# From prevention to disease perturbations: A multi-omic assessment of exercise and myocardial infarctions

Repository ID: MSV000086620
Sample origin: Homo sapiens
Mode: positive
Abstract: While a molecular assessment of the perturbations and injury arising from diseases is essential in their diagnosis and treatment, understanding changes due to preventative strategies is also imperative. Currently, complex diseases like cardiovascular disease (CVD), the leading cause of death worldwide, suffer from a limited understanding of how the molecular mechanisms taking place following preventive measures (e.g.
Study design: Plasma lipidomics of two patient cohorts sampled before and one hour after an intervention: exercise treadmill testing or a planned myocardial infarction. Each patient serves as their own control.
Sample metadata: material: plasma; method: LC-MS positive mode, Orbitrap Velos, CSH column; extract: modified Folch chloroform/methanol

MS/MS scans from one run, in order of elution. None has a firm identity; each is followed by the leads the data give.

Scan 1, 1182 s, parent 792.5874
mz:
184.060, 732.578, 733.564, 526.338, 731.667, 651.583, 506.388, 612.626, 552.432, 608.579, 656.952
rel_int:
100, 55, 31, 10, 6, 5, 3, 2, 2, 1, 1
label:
C8H10NO4+, -, -, -, -, C41H80O3P+, -, -, -, -, -
ID: Likely the lipid PC 38:4 (C46H84NO8P, [M+H-H2O]+). (p = 0.81)

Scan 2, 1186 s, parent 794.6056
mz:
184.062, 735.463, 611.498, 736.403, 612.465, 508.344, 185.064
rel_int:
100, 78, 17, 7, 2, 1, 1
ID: Composition C46H85NO7P+; not identified further. A better scan would help confirm this.

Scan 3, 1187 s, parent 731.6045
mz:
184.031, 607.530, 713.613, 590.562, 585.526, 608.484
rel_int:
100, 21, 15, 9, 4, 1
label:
-, -, -, C35H77NO3P+, -, -
ID: Composition C41H84N2O6P+; not identified further. Likely class: Sphingolipids. A better scan would help confirm this. (p = 0.96)

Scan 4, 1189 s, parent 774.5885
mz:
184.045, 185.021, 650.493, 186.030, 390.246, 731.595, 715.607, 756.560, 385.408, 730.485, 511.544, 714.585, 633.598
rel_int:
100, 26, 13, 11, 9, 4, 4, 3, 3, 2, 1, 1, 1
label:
C4H10NO7+, -, -, C11H6O3+•, -, -, -, -, -, -, -, -, -
ID: Ion formula probably C46H80NO8+.

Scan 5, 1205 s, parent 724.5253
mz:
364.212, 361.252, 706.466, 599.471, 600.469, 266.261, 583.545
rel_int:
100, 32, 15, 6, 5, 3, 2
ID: Ion formula probably C41H75NO7P+. A better scan would help confirm this.

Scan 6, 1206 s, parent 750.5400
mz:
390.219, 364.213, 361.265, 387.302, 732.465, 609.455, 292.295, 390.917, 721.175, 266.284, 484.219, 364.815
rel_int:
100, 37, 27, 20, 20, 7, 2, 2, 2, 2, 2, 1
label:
C22H33NO3P+, -, -, C22H44O3P+, -, -, -, -, -, -, -, -
ID: Tentatively the lipid PE 38:4 (C43H78NO8P, [M+H-H2O]+). A better scan would help confirm this. (p = 0.69)

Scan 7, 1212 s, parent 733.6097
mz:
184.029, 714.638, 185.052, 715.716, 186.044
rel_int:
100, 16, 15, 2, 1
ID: Ranked ion formulas (unconfirmed): C42H86O7P+ (73% of fragment height). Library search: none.

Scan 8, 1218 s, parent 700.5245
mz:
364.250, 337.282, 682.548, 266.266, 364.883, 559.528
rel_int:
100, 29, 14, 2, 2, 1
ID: Ion formula probably C39H75NO7P+. A better scan would help confirm this.

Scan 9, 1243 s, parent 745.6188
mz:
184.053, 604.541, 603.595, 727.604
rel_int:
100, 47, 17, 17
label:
-, C35H75NO4P+, -, -
ID: Likely the lipid SM 37:1;O2 (C42H85N2O6P, [M+H]+). (p = 0.82)

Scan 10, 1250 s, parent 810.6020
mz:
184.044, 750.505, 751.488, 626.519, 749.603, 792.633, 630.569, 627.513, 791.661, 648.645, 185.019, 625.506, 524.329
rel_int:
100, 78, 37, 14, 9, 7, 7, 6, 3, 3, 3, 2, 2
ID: Ion formula probably C46H85NO8P+. Much of the strong signal is not assigned to this ion.

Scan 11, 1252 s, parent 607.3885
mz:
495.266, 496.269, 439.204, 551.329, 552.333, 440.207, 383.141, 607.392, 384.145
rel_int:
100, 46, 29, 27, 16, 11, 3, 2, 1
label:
C30H40O4P+, -, C26H32O4P+, C34H48O4P+ (loss of C4H8), -, -, -, C38H56O4P+ (precursor), -
ID: Likely formula C38H55O4P ([M+H]+, ion C38H56O4P+). Likely class: Organic phosphoric acids and derivatives. (p = 0.85).
Structure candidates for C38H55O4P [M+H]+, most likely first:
- CC(C)(C)c1ccc(OP(=O)(Oc2ccc(C(C)(C)C)cc2C(C)(C)C)Oc2ccc(C(C)(C)C)cc2C(C)(C)C)cc1 (in silico) (20%)
- none of these (80%)

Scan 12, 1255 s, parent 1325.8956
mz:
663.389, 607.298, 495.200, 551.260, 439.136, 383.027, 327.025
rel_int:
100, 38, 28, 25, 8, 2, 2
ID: Ion formula probably C84H127O8P2+. This ion alone may not settle the call. Much of the strong signal is not assigned to this ion.

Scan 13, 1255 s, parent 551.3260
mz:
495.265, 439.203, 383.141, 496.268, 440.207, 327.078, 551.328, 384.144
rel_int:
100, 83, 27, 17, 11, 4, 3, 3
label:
C30H40O4P+ (loss of C4H8), C26H32O4P+, C22H24O4P+, -, -, -, C34H48O4P+ (precursor), -
ID: Tentatively bis(2,4-ditert-butylphenyl) phenyl phosphate, CC(C)(C)c1ccc(OP(=O)(Oc2ccccc2)Oc2ccc(C(C)(C)C)cc2C(C)(C)C)c(C(C)(C)C)c1 or a related isomer (C34H47O4P, [M+H]+). Likely class: Organic phosphoric acids and derivatives. (p = 0.52).
Structure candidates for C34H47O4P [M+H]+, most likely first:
- bis(2,4-ditert-butylphenyl) phenyl phosphate, CC(C)(C)c1ccc(OP(=O)(Oc2ccccc2)Oc2ccc(C(C)(C)C)cc2C(C)(C)C)c(C(C)(C)C)c1 (33%)
- none of these (67%)

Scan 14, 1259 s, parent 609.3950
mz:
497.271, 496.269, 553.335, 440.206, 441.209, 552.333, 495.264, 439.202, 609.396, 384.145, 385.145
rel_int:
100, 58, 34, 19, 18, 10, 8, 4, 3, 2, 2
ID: Ion formula probably C38H56O4P+. What was isolated is the M+2 isotope of that ion.

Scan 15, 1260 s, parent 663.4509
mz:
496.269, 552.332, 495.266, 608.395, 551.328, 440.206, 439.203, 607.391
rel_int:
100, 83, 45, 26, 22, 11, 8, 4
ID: [M+H]+ of C42H63O4P, probably Tris(2,4-di-tert-butylphenyl)phosphate, CC(C)(C)c1ccc(OP(=O)(Oc2ccc(C(C)(C)C)cc2C(C)(C)C)Oc2ccc(C(C)(C)C)cc2C(C)(C)C)c(C(C)(C)C)c1.

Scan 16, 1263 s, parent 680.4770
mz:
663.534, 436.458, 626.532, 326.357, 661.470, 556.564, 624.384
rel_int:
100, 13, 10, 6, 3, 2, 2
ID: Ion formula probably C42H67NO4P+. This ion alone may not settle the call. Much of the strong signal is not assigned to this ion.

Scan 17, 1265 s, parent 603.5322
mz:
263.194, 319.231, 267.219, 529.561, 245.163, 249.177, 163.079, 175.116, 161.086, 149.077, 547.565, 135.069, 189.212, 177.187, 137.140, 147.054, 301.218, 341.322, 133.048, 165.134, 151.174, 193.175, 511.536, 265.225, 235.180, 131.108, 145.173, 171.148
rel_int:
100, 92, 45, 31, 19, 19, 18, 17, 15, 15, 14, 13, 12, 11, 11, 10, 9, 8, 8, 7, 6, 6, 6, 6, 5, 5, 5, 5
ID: Ion formula probably C39H71O4+. A better scan would help confirm this. Much of the strong signal is not assigned to this ion.

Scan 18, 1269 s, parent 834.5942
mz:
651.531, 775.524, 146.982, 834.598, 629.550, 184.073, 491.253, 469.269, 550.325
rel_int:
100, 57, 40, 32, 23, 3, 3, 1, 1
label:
-, C43H77NaO8P+ (loss of C3H9N), C2H5NaO4P+, C46H86NNaO8P+ (precursor), C41H73O4+, -, -, -, -
ID: Ion formula probably C46H86NNaO8P+. Likely class: Glycerophospholipids. (p = 0.59)

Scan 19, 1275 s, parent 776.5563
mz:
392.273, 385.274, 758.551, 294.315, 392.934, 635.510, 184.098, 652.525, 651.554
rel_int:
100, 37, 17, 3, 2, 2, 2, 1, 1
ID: Ion formula probably C45H79NO7P+. A better scan would help confirm this.
